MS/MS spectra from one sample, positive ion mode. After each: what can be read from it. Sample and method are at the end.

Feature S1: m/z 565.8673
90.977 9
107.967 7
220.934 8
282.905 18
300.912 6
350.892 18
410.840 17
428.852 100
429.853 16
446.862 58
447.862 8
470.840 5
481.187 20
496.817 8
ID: Reads as inorganic or metal-containing ion. Confidence 0.80. Observed at 6.7 min.

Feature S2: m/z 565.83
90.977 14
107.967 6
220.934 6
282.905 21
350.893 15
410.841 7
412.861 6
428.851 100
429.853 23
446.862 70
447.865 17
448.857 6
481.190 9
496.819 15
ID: Reads as inorganic or metal-containing ion. Confidence 0.80. Observed at 6.7 min.

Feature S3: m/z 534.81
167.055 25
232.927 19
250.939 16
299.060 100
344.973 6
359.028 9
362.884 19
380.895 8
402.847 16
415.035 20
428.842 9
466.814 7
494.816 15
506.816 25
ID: Reads as inorganic or metal-containing ion. Confidence 0.80. Observed at 6.7 min.

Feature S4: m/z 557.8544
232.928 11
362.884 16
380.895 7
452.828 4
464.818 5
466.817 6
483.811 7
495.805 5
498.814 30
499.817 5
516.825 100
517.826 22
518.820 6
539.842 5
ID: Reads as inorganic or metal-containing ion. Confidence 0.80. Observed at 6.7 min.

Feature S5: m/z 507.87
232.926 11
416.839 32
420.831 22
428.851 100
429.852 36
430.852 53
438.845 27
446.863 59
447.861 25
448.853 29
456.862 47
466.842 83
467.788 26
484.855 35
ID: Reads as inorganic or metal-containing ion. Confidence 0.80. Observed at 6.7 min.

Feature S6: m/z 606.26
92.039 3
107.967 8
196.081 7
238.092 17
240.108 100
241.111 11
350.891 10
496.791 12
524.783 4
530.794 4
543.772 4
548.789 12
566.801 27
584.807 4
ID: No confident formula. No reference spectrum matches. Observed at 6.8 min.

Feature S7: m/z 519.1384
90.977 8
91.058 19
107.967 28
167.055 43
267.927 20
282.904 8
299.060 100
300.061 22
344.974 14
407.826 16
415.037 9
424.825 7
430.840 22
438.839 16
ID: Reads as siloxane background ion. Confidence 0.95. Observed at 6.8 min.

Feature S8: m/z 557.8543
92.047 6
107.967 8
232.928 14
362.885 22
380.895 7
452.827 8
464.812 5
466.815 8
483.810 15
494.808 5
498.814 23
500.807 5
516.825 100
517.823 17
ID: Reads as inorganic or metal-containing ion. Confidence 0.80. Observed at 6.8 min.

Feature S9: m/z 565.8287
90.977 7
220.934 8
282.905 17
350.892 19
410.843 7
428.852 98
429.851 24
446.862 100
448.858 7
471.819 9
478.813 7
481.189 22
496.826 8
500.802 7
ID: Reads as inorganic or metal-containing ion. Confidence 0.80. Observed at 6.8 min.

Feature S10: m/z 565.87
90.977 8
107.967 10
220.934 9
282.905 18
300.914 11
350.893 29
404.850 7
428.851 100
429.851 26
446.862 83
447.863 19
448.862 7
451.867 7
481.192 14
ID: Reads as inorganic or metal-containing ion. Confidence 0.80. Observed at 6.8 min.

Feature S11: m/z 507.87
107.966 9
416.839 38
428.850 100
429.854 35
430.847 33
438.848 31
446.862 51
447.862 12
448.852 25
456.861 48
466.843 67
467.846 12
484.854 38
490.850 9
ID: Reads as inorganic or metal-containing ion. Confidence 0.80. Observed at 6.9 min.

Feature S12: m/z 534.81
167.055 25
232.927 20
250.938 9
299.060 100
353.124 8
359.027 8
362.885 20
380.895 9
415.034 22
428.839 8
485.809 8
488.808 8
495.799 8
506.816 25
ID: Reads as inorganic or metal-containing ion. Confidence 0.80. Observed at 6.9 min.

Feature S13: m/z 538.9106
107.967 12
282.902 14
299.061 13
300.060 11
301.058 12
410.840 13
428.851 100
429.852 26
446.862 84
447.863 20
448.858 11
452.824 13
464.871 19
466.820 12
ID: Reads as inorganic or metal-containing ion. Confidence 0.80. Observed at 6.9 min.

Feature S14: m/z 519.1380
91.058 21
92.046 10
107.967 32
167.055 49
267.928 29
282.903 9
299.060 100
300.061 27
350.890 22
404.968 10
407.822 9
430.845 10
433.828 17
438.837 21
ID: Reads as siloxane background ion. Confidence 0.95. Observed at 6.9 min.

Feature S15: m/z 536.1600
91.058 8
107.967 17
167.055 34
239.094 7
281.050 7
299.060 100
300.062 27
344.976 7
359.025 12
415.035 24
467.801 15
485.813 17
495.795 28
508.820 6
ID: Reads as siloxane background ion. Confidence 0.95. Observed at 6.9 min.

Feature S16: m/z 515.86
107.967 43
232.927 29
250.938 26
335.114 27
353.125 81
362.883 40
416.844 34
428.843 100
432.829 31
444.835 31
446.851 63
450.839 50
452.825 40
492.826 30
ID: Reads as inorganic or metal-containing ion. Confidence 0.80. Observed at 7.0 min.

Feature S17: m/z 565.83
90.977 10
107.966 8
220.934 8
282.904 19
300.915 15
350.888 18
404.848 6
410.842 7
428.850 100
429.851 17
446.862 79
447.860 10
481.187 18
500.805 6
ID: Reads as inorganic or metal-containing ion. Confidence 0.80. Observed at 7.0 min.

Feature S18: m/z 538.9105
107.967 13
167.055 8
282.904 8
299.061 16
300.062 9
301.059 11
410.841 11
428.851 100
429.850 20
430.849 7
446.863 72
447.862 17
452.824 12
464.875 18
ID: Reads as inorganic or metal-containing ion. Confidence 0.80. Observed at 7.0 min.

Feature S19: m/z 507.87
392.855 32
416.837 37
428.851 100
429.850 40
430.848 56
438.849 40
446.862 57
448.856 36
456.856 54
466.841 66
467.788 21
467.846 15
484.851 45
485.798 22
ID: Reads as inorganic or metal-containing ion. Confidence 0.80. Observed at 7.0 min.

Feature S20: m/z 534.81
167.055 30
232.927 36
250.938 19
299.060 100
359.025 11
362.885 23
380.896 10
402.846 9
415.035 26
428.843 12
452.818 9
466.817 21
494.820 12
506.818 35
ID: Reads as inorganic or metal-containing ion. Confidence 0.80. Observed at 7.0 min.

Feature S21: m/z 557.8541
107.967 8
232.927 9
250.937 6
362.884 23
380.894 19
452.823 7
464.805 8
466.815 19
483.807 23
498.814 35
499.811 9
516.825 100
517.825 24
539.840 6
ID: Reads as inorganic or metal-containing ion. Confidence 0.80. Observed at 7.0 min.

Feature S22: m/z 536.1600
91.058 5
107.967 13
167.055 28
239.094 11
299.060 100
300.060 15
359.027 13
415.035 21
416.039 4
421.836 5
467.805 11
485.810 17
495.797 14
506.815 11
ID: Reads as siloxane background ion. Confidence 0.95. Observed at 7.0 min.

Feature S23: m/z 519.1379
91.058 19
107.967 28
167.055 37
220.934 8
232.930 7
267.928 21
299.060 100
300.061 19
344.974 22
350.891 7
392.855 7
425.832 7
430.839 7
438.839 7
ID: Reads as siloxane background ion. Confidence 0.95. Observed at 7.1 min.

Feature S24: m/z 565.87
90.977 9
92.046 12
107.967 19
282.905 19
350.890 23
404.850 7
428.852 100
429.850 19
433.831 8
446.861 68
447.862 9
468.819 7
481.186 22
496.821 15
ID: Reads as inorganic or metal-containing ion. Confidence 0.80. Observed at 7.1 min.

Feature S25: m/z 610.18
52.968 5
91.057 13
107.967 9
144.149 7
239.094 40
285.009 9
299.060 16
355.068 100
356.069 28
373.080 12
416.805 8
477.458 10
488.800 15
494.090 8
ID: Reads as siloxane background ion. Confidence 0.95. Observed at 7.1 min.

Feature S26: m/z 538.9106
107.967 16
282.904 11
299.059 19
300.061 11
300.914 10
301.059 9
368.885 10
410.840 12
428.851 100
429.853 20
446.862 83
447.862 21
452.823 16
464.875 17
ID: Reads as inorganic or metal-containing ion. Confidence 0.80. Observed at 7.1 min.

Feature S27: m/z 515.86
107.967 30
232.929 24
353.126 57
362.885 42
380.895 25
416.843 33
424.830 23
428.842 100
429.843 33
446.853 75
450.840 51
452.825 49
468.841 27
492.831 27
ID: Reads as inorganic or metal-containing ion. Confidence 0.80. Observed at 7.1 min.

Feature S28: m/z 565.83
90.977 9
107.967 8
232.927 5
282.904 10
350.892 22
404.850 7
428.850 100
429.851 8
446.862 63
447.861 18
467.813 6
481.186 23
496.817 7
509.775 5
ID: Reads as inorganic or metal-containing ion. Confidence 0.80. Observed at 7.1 min.

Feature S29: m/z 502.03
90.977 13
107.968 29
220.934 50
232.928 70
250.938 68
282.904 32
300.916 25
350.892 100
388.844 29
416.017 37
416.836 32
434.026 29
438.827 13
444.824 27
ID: Reads as inorganic or metal-containing ion. Confidence 0.65. Observed at 7.1 min.

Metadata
Organism: Nostoc punctiforme
Instrument: Q Exactive
Preparation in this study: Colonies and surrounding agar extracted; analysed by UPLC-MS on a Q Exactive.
Sample: genotype: wild type; strain: ATCC 29133 (PCC 73102); extract: colony and surrounding agar
Project: Nostoc punctiforme ATCC 29133
MassIVE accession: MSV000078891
